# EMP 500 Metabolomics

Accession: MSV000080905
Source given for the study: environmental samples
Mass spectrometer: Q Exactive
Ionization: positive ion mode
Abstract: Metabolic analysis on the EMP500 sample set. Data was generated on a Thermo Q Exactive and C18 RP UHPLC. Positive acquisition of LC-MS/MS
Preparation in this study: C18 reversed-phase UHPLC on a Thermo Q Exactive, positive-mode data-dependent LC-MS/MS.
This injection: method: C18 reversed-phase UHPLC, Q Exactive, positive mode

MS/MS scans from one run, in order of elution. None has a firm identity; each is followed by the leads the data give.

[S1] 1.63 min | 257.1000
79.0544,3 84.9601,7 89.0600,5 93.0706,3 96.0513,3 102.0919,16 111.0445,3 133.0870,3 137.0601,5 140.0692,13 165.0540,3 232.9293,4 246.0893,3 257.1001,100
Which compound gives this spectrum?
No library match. No confident formula. Fragments with one fitting formula: 102.0919 C5H12NO+, 93.0706 C7H9+, 89.0600 C4H9O2+, 79.0544 C6H7+. Possible markers: 89.0600 (polyethylene glycol unit).

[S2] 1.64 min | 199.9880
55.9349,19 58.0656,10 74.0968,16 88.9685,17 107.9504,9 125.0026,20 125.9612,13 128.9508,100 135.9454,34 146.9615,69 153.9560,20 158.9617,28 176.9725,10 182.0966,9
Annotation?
Likely inorganic or metal-containing ion.

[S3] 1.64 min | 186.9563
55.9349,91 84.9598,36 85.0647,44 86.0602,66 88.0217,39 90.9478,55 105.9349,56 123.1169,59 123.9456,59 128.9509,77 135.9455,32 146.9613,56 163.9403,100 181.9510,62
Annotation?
Likely inorganic or metal-containing ion.

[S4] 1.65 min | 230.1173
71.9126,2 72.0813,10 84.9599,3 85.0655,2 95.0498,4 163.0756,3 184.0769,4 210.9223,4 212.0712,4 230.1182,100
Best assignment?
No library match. No confident formula. Losses from the precursor: C2H6O to 184.0769. Fragments with one fitting formula: 95.0498 C6H7O+, 85.0655 C5H9O+, 72.0813 C4H10N+.

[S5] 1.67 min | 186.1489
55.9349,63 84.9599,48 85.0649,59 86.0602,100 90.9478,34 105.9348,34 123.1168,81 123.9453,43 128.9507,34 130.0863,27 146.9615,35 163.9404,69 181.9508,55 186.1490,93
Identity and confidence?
The ion is C10H20NO2+. Much of the strong signal is not assigned to this ion.

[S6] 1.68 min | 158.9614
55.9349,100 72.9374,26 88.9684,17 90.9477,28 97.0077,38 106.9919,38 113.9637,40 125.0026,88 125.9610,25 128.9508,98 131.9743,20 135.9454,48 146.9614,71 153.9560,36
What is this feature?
Likely inorganic or metal-containing ion.

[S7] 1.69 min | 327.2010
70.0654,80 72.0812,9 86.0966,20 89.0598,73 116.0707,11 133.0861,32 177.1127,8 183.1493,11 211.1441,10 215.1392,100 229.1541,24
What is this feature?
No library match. Candidate ion formulas, none certain: C15H27N4O4+ 0.13. Fragments with one fitting formula: 133.0861 C6H13O3+, 116.0707 C5H10NO2+, 89.0598 C4H9O2+, 86.0966 C5H12N+, 72.0812 C4H10N+, 70.0654 C4H8N+. Possible markers: 133.0861 (polyethylene glycol unit), 89.0598 (polyethylene glycol unit), 86.0966 (leucine or isoleucine immonium).

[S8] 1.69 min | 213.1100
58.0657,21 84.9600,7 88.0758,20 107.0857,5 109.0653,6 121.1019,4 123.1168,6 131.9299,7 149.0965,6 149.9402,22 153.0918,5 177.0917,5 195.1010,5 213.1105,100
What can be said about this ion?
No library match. No confident formula. Fragments with one fitting formula: 88.0758 C4H10NO+, 58.0657 C3H8N+.

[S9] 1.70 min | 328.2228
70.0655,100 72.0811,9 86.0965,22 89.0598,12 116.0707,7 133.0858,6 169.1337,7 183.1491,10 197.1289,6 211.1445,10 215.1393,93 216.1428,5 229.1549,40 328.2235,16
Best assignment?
[M+H]+ of C16H29N3O4; a weak lead is Ile-Pro-Val, CCC(C)C(N)C(=O)N1CCCC1C(=O)NC(C(=O)O)C(C)C or something close to it.
Chance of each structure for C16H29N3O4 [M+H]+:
  Diprotin B, CC(C)CC(NC(=O)C1CCCN1C(=O)C(N)C(C)C)C(=O)O (0.18)
  CCC(C)C(NC(=O)C1CCCN1C(=O)C(N)C(C)C)C(=O)O (0.12)
  Ile-Pro-Val, CCC(C)C(N)C(=O)N1CCCC1C(=O)NC(C(=O)O)C(C)C (0.11)
  Leu-Pro-Val, CC(C)CC(N)C(=O)N1CCCC1C(=O)NC(C(=O)O)C(C)C (0.04)
  other (0.55)
Assigned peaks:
  328.2235: precursor
  229.1549: C11H21N2O3+
  215.1393: C10H19N2O3+
  211.1445: C11H19N2O2+
  197.1289: C10H17N2O2+
  183.1491: C10H19N2O+
  169.1337: C9H17N2O+
  116.0707: C5H10NO2+
  86.0965: C5H12N+
  72.0811: C4H10N+
  70.0655: C4H8N+

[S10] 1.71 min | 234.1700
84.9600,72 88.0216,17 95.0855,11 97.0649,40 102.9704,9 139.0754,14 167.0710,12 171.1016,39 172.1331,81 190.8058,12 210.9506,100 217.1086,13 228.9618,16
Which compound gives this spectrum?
Best ion formula, uncertain: C11H24NO4+. This scan alone may not settle the call.

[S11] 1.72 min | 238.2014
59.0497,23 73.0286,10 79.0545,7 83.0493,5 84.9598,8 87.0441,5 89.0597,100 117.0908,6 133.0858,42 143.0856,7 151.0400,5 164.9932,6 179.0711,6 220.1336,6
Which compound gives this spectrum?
Best ion formula, uncertain: C11H28NO4+. Likely class: Organooxygen compounds.
Chance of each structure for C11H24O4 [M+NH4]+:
  2-[2-(2-pentoxyethoxy)ethoxy]ethanol, CCCCCOCCOCCOCCO (0.06)
  1-[2-[2-(2-methoxyethoxy)ethoxy]ethoxy]butane, CCCCOCCOCCOCCOC (0.04)
  other (0.90)
Assigned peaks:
  117.0908: C6H13O2+
  89.0597: C4H9O2+
  87.0441: C4H7O2+
  83.0493: C5H7O+
  79.0545: C6H7+
  73.0286: C3H5O2+
  59.0497: C3H7O+

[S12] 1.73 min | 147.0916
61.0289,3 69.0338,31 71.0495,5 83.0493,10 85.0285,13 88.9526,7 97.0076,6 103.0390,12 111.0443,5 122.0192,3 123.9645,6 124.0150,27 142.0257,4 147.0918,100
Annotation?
Best ion formula, uncertain: C9H11N2+. The call may need more than this one scan.

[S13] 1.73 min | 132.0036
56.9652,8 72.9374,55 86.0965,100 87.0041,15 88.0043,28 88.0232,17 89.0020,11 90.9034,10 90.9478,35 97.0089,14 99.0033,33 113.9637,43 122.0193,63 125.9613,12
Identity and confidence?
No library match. No confident formula.

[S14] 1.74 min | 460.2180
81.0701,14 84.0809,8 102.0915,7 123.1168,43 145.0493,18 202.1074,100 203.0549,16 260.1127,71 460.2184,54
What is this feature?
Best ion formula, uncertain: C21H34NO10+.
Chance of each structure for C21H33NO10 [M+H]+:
  CC1(C)CC(OC(=O)CCC(=O)O)CC(C)(C)N1CCOC(=O)CCC(=O)OCC(=O)O (in silico) (0.11)
  other (0.89)
Assigned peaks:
  460.2184: precursor
  260.1127: C11H18NO6+
  203.0549: C8H11O6+
  202.1074: C9H16NO4+
  145.0493: C6H9O4+
  123.1168: C9H15+
  102.0915: C5H12NO+
  84.0809: C5H10N+
  81.0701: C6H9+

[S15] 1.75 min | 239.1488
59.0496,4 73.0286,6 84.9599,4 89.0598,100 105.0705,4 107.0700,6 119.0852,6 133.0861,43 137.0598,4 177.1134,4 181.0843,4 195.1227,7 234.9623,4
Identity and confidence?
[M+H]+ of C10H22O6, probably pentaethylene glycol, OCCOCCOCCOCCOCCO. Likely class: Organooxygen compounds.
Chance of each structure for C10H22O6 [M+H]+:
  pentaethylene glycol, OCCOCCOCCOCCOCCO (0.87)
  other (0.13)
Assigned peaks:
  195.1227: C8H19O5+
  137.0598: C8H9O2+
  133.0861: C6H13O3+ from *CCOCCOCCO
  119.0852: C9H11+
  107.0700: C4H11O3+ from *OCCOCCO
  105.0705: C8H9+
  89.0598: C4H9O2+ from *CCOCCO
  73.0286: C3H5O2+
  59.0496: C3H7O+

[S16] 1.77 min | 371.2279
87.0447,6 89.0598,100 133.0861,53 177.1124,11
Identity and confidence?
[M+H]+ of C16H34O9, probably Octaethylene glycol, OCCOCCOCCOCCOCCOCCOCCOCCO. Likely class: Organooxygen compounds.
Chance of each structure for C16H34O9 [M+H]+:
  Octaethylene glycol, OCCOCCOCCOCCOCCOCCOCCOCCO (0.74)
  other (0.26)
Assigned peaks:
  177.1124: C8H17O4+ from *CCOCCOCCOCCO
  133.0861: C6H13O3+ from *CCOCCOCCO
  89.0598: C4H9O2+ from *CCOCCO
  87.0447: C4H7O2+

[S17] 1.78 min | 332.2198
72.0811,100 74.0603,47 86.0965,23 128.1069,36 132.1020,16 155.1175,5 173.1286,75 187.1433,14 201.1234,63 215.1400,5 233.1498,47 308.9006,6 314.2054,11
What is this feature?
Likely formula C15H29N3O5 ([M+H]+, ion C15H30N3O5+). Likely class: Polypeptides.
Chance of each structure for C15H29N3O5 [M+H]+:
  Val-Thr-Leu, CC(C)CC(NC(=O)C(NC(=O)C(N)C(C)C)C(C)O)C(=O)O (0.16)
  Val-Thr-Ile, CCC(C)C(NC(=O)C(NC(=O)C(N)C(C)C)C(C)O)C(=O)O (0.06)
  other (0.78)
Assigned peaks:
  233.1498: C10H21N2O4+
  215.1400: C10H19N2O3+
  201.1234: C9H17N2O3+
  187.1433: C9H19N2O2+
  173.1286: C8H17N2O2+
  155.1175: C8H15N2O+
  132.1020: C6H14NO2+
  128.1069: C7H14NO+
  86.0965: C5H12N+
  74.0603: C3H8NO+
  72.0811: C4H10N+

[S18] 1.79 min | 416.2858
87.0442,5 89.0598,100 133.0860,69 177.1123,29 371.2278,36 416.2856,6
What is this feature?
Likely formula C18H38O9 ([M+NH4]+, ion C18H42NO9+). Likely class: Organooxygen compounds.
Chance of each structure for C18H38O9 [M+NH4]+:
  3,6,9,12,15,18,21,24-octaoxahexacosan-1-ol, CCOCCOCCOCCOCCOCCOCCOCCOCCO (0.41)
  other (0.59)
Assigned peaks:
  416.2856: precursor
  371.2278: C16H35O9+
  177.1123: C8H17O4+
  133.0860: C6H13O3+
  89.0598: C4H9O2+
  87.0442: C4H7O2+

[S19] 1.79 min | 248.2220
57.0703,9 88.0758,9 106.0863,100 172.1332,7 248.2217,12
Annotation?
Likely formula C13H29NO3 ([M+H]+, ion C13H30NO3+). Likely class: Organonitrogen compounds.
Assigned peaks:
  248.2217: precursor
  106.0863: C4H12NO2+
  88.0758: C4H10NO+
  57.0703: C4H9+

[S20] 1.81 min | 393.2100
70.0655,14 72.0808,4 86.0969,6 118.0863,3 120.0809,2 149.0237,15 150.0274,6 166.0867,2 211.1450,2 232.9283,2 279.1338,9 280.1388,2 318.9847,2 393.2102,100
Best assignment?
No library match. No confident formula. Fragments with one fitting formula: 120.0809 C8H10N+, 118.0863 C5H12NO2+, 86.0969 C5H12N+, 72.0808 C4H10N+, 70.0655 C4H8N+. Possible markers: 86.0969 (leucine or isoleucine immonium), 70.0655 (proline immonium).

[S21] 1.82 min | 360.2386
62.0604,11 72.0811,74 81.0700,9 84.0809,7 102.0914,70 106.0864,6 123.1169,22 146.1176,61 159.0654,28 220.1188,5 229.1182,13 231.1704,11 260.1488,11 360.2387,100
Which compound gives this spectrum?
Likely formula C18H33NO6 ([M+H]+, ion C18H34NO6+). This scan alone may not settle the call.
Assigned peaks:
  360.2387: precursor
  260.1488: C12H22NO5+
  220.1188: C9H18NO5+
  159.0654: C7H11O4+
  146.1176: C7H16NO2+
  123.1169: C9H15+
  106.0864: C4H12NO2+
  102.0914: C5H12NO+
  84.0809: C5H10N+
  81.0700: C6H9+
  72.0811: C4H10N+
  62.0604: C2H8NO+

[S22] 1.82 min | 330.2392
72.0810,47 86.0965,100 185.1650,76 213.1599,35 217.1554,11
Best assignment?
Likely formula C16H31N3O4 ([M+H]+, ion C16H32N3O4+). Likely class: Polypeptides.
Chance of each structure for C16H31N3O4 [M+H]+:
  Leu-Val-Val, CC(C)CC(N)C(=O)NC(C(=O)NC(C(=O)O)C(C)C)C(C)C (0.11)
  Ile-Val-Val, CCC(C)C(N)C(=O)NC(C(=O)NC(C(=O)O)C(C)C)C(C)C (0.05)
  Val-Ile-Val, CCC(C)C(NC(=O)C(N)C(C)C)C(=O)NC(C(=O)O)C(C)C (0.05)
  Val-Leu-Val, CC(C)CC(NC(=O)C(N)C(C)C)C(=O)NC(C(=O)O)C(C)C (0.03)
  other (0.76)
Assigned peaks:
  217.1554: C10H21N2O3+
  213.1599: C11H21N2O2+
  185.1650: C10H21N2O+
  86.0965: C5H12N+
  72.0810: C4H10N+

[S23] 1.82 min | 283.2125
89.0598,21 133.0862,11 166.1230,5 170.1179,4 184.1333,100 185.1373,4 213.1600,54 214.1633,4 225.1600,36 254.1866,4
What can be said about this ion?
Best ion formula, uncertain: C14H27N4O2+.
Assigned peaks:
  254.1866: C13H24N3O2+
  225.1600: C12H21N2O2+
  213.1600: C11H21N2O2+
  184.1333: C10H18NO2+
  170.1179: C9H16NO2+
  166.1230: C10H16NO+

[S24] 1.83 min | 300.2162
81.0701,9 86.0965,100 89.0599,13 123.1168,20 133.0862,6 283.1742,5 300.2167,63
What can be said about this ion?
Likely formula C16H29NO4 ([M+H]+, ion C16H30NO4+).
Chance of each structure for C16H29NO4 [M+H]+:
  CCN1C(C)(C)CC(OC(=O)CCC(=O)OC)CC1(C)C (0.31)
  CCN1C(C)(C)CC(OC(=O)CCCC(=O)O)CC1(C)C (in silico) (0.10)
  other (0.59)
Assigned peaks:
  300.2167: precursor
  123.1168: C9H15+
  86.0965: C5H12N+
  81.0701: C6H9+

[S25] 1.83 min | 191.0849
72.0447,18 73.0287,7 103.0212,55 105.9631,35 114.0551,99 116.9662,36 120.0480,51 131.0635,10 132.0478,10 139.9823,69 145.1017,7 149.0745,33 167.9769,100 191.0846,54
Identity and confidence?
Likely formula C7H14N2O2S ([M+H]+, ion C7H15N2O2S+). Likely class: Carboxylic acids and derivatives.
Chance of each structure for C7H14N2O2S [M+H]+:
  S-[2-(3-aminopropanoylamino)ethyl] ethanethioate, CC(=O)SCCNC(=O)CCN (0.18)
  CC(=O)NCCC(=O)SCCN (in silico) (0.03)
  other (0.79)
Assigned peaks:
  191.0846: precursor
  149.0745: C5H13N2OS+
  132.0478: C5H10NOS+
  131.0635: C5H11N2S+
  120.0480: C4H10NOS+
  114.0551: C5H8NO2+
  103.0212: C4H7OS+
  73.0287: C3H5O2+
  72.0447: C3H6NO+

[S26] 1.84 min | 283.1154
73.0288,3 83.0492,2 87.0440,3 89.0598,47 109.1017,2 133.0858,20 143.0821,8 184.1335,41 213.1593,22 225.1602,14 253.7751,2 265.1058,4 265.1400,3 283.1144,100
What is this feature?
The ion is C12H20NaO6+. This scan alone may not settle the call.

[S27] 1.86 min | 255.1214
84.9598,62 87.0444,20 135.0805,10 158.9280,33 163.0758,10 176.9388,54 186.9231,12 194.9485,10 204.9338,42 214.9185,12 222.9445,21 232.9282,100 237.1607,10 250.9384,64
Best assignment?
Likely inorganic or metal-containing ion.

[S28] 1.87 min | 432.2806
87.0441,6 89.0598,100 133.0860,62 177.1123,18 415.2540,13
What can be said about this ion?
[M+NH4]+ of C18H38O10, probably Nonaethylene glycol, OCCOCCOCCOCCOCCOCCOCCOCCOCCO. Likely class: Organooxygen compounds.
Chance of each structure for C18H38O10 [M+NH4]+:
  Nonaethylene glycol, OCCOCCOCCOCCOCCOCCOCCOCCOCCO (0.88)
  other (0.12)
Assigned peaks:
  415.2540: C18H39O10+
  177.1123: C8H17O4+ from *CCOCCOCCOCCO
  133.0860: C6H13O3+ from *CCOCCOCCO
  89.0598: C4H9O2+ from *CCOCCO
  87.0441: C4H7O2+

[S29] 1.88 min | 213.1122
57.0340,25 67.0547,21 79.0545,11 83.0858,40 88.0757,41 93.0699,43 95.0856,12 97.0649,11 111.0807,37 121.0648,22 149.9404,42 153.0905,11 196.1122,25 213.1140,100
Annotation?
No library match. No confident formula. Losses from the precursor: C2H4O2 to 153.0905, C6H10O4 to 67.0547. Fragments with one fitting formula: 111.0807 C7H11O+, 97.0649 C6H9O+, 95.0856 C7H11+, 93.0699 C7H9+, 88.0757 C4H10NO+, 83.0858 C6H11+, 79.0545 C6H7+, 67.0547 C5H7+, 57.0340 C3H5O+.
